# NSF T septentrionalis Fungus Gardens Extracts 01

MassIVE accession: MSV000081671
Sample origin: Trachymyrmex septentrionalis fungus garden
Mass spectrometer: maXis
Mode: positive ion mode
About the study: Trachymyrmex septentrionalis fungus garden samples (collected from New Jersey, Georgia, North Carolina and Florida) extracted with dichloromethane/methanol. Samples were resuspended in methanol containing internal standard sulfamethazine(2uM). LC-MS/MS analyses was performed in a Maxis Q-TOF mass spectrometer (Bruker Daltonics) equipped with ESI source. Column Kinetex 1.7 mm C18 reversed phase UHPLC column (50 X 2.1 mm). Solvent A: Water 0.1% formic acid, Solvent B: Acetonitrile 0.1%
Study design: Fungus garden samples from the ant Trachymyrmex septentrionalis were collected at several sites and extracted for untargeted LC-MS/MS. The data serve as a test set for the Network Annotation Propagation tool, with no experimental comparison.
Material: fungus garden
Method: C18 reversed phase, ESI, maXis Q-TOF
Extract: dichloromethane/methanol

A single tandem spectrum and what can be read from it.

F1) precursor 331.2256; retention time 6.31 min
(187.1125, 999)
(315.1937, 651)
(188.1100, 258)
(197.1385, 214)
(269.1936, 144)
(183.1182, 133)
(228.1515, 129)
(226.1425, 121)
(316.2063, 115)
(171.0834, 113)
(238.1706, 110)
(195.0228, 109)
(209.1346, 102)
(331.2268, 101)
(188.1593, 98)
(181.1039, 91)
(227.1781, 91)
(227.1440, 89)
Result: Tentative composition C21H31O3+.
Assigned peaks: 187.1125 = C13H15O+ | 228.1515 = C16H20O+• | 238.1706 = C18H22+• | 315.1937 = C20H27O3+ (CH4 lost)
